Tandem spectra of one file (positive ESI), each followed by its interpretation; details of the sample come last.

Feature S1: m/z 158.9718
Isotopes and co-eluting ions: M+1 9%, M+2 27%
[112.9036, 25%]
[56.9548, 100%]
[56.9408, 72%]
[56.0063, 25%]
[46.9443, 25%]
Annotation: Likely inorganic or metal-containing ion. Elutes at 1660 s. Collision energy 20.

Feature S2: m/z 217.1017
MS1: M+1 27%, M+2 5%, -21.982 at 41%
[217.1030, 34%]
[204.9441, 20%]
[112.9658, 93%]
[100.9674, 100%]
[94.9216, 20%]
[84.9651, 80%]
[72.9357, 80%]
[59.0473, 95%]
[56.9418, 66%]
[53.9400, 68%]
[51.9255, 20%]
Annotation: Likely inorganic or metal-containing ion. A better scan would help confirm this. Elutes at 1661 s. Collision energy 20.

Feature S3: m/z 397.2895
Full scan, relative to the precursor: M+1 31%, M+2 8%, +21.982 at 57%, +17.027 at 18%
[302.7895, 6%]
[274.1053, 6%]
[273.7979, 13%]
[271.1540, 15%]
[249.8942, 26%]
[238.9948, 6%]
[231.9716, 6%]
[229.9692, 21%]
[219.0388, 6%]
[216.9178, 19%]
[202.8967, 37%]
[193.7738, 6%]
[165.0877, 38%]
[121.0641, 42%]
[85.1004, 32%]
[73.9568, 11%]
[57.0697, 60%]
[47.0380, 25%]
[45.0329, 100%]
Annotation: Fragments with one fitting formula: 85.1004 C6H13+, 57.0697 C4H9+, 45.0329 C2H5O+. Formula: undetermined. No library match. Elutes at 1661 s. Collision energy 20.

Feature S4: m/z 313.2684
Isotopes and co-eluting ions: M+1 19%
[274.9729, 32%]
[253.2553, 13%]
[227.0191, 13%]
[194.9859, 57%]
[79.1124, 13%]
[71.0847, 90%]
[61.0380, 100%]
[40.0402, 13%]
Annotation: Ion formula C19H37O3+; adduct and structure open. A better scan would help confirm this. Much of the strong signal is not assigned to this ion. Elutes at 1660 s. Collision energy 20.

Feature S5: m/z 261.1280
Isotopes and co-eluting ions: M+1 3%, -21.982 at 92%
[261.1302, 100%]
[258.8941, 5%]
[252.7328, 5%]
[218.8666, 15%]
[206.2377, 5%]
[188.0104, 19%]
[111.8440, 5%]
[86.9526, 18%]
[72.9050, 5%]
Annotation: Ion formula C10H22NaO6+; adduct and structure open. Another ion of the same compound would help confirm this. Elutes at 1662 s. Collision energy 20.

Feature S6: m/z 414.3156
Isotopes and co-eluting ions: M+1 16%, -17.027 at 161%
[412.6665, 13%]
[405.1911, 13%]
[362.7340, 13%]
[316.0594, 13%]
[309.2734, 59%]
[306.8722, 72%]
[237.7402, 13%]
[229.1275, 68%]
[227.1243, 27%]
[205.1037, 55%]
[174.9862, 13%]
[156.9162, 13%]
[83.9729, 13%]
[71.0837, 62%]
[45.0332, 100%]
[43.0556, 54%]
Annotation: Fragments with one fitting formula: 71.0837 C5H11+, 45.0332 C2H5O+, 43.0556 C3H7+. Formula: undetermined. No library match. Elutes at 1662 s. Collision energy 20.

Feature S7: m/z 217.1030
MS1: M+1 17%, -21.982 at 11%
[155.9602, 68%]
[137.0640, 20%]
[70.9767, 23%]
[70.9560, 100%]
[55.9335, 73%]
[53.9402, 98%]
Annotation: Likely inorganic or metal-containing ion. A better scan would help confirm this. Elutes at 1662 s. Collision energy 20.

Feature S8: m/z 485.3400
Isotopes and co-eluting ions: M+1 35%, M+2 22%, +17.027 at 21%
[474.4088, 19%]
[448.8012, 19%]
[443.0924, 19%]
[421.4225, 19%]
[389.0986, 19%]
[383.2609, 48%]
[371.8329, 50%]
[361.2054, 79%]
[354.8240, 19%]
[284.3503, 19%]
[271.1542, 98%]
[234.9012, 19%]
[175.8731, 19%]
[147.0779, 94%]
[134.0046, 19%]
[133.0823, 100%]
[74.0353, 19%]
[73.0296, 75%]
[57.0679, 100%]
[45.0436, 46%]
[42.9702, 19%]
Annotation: Fragments with one fitting formula: 73.0296 C3H5O2+, 57.0679 C4H9+. Formula: undetermined. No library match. Elutes at 1662 s. Collision energy 20.

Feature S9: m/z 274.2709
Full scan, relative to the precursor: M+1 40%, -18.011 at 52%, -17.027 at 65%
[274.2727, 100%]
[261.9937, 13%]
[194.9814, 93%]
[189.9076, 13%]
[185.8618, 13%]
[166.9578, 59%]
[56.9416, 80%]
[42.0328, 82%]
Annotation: Best ion formula, uncertain: C16H36NO2+. Another ion of the same compound would help confirm this. Much of the strong signal is not assigned to this ion. Elutes at 1661 s. Collision energy 20.

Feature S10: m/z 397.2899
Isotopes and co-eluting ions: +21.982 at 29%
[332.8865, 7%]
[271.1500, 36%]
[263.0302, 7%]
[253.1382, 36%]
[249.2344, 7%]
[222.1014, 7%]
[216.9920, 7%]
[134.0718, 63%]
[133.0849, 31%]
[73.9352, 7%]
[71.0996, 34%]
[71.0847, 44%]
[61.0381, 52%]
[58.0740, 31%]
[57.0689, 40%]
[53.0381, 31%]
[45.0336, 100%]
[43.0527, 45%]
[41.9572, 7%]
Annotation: Fragments with one fitting formula: 71.0847 C5H11+, 57.0689 C4H9+, 45.0336 C2H5O+, 43.0527 C3H7+. Formula: undetermined. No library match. Elutes at 1662 s. Collision energy 20.

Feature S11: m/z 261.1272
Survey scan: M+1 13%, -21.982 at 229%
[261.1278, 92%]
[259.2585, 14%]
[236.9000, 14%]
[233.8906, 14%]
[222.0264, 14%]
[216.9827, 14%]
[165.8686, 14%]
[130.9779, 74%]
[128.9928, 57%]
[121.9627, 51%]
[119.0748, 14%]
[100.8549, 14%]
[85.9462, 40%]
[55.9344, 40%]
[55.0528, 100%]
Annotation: Best ion formula, uncertain: C10H22NaO6+. Another ion of the same compound would help confirm this. Much of the strong signal is not assigned to this ion. Elutes at 1661 s. Collision energy 20.

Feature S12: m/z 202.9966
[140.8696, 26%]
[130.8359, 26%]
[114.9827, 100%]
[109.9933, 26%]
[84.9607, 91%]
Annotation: Likely inorganic or metal-containing ion. Elutes at 1662 s. Collision energy 20.

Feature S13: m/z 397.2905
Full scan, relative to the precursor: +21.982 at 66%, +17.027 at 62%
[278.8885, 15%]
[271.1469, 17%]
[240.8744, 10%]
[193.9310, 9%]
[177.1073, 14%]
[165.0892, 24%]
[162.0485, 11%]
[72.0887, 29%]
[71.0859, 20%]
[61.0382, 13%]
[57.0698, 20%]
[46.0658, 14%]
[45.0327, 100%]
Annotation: Fragments with one fitting formula: 71.0859 C5H11+, 57.0698 C4H9+, 46.0658 C2H8N+, 45.0327 C2H5O+. Formula: undetermined. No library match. Elutes at 1661 s. Collision energy 20.

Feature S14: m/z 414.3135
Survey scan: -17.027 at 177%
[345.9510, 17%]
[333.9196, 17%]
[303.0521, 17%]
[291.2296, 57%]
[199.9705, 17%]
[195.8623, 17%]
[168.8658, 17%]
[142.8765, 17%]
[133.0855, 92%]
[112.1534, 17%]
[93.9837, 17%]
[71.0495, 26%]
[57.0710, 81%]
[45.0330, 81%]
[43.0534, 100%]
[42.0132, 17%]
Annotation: Fragments with one fitting formula: 57.0710 C4H9+, 45.0330 C2H5O+, 43.0534 C3H7+. Formula: undetermined. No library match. Elutes at 1660 s. Collision energy 20.

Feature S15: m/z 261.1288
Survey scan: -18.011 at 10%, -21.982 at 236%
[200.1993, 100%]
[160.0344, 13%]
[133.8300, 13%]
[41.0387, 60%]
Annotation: Ion formula C10H22NaO6+; adduct and structure open. Another ion of the same compound would help confirm this. Elutes at 1662 s. Collision energy 20.

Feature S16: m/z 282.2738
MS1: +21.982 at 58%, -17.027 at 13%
[253.9161, 14%]
[223.1172, 50%]
[211.1302, 89%]
[202.1814, 14%]
[138.9619, 62%]
[134.0942, 62%]
[107.1113, 14%]
[83.0850, 61%] C6H11+
[79.0534, 80%] C6H7+
[69.0704, 100%] C5H9+
[67.0644, 14%]
[45.0322, 89%] C2H5O+
[44.0119, 52%] CH2NO+
[41.0389, 95%] C3H5+
Annotation: Best ion formula, uncertain: C18H36NO+. A better scan would help confirm this. Elutes at 1661 s. Collision energy 20.

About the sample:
Sample origin: Homo sapiens
MS platform: Bruker TIMS tof MS
Study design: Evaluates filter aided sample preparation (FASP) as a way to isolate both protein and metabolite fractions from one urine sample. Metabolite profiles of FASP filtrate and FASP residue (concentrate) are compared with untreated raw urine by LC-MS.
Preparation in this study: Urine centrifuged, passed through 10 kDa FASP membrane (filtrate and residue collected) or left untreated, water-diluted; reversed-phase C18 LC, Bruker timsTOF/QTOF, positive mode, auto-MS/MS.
Sample metadata: material: urine; extract: FASP filtrate; factor: Metabolite peak Area; chromatography: Reversed phase; Bruker Intensity Solo 1.8 C18-2 (2.1 × 100 mm 1.8 μm 90 Å)
Dataset: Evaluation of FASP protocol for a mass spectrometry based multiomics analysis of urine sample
